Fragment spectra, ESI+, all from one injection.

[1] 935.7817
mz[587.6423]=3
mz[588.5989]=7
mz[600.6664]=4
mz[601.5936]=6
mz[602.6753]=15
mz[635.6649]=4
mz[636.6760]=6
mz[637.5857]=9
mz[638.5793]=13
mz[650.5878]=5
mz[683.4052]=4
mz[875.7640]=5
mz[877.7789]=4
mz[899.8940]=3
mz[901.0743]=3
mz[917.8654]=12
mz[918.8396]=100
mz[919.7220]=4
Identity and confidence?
Ion formula probably C59H103N2O6+. This ion alone may not settle the call. Some main peaks are unassigned, so the spectrum may be mixed. RT = 68.9 min

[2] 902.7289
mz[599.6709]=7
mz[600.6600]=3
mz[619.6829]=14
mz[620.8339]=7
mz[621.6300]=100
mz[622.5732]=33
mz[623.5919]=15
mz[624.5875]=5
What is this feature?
Ion formula probably C57H98NaO6+. RT = 68.9 min

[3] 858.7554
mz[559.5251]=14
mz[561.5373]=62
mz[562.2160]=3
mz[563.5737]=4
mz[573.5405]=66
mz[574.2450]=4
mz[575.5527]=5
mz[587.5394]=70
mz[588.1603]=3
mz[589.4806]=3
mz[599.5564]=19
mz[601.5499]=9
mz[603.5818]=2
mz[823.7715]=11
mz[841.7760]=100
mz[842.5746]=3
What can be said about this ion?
Composition C54H100NO6+; not identified further. This scan alone may not settle the call. RT = 68.9 min

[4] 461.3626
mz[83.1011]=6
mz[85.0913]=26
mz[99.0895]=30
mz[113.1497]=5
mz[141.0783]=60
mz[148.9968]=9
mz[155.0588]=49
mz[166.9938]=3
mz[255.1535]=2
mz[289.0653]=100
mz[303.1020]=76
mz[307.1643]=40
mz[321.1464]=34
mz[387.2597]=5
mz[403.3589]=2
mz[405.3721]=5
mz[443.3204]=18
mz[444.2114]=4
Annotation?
Ion formula probably C29H49O4+. This scan alone may not settle the call. Some main peaks are unassigned, so the spectrum may be mixed. RT = 69.0 min

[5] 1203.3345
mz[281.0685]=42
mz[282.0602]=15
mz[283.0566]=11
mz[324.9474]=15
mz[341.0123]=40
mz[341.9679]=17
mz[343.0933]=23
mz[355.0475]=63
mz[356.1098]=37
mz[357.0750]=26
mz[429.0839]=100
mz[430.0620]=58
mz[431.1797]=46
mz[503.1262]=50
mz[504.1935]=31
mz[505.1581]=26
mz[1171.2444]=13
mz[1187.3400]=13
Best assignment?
Likely siloxane background ion. This scan alone may not settle the call. RT = 69.1 min

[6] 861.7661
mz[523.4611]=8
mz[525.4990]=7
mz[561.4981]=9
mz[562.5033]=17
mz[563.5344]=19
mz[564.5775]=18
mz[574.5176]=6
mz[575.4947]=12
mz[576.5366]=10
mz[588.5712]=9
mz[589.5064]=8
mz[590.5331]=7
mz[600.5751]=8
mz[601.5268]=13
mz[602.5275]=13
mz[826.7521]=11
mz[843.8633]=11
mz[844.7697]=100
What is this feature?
Ion formula probably C53H101N2O6+. This ion alone may not settle the call. RT = 69.1 min

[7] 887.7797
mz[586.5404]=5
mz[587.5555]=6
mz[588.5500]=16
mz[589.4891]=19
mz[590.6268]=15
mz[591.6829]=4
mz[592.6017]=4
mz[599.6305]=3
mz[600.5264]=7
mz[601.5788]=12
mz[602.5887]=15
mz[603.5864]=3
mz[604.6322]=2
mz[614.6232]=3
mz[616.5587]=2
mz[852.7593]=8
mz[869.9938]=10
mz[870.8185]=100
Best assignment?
Composition C55H103N2O6+; not identified further. This ion alone may not settle the call. Some main peaks are unassigned, so the spectrum may be mixed. RT = 69.2 min

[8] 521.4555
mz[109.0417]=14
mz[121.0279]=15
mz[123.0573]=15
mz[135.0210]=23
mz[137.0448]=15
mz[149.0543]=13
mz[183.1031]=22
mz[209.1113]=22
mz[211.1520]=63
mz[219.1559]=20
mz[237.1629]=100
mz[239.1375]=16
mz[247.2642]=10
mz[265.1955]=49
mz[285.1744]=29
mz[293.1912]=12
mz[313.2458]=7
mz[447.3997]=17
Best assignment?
Composition C33H61O4+; not identified further. This scan alone may not settle the call. RT = 69.2 min

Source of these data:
Species: Mus musculus
Mass spectrometer: LTQ Orbitrap Velos Pro
Preparation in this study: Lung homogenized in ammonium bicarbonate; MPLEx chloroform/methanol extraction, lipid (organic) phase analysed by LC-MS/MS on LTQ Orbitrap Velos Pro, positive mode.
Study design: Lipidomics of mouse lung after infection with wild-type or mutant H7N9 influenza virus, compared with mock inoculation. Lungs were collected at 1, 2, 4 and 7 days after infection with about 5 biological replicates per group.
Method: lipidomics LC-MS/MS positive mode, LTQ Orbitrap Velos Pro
Time: 2 days
Material: lung
Study: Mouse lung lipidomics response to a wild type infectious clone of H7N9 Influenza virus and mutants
Keywords: omics, lipidomics, H7N9
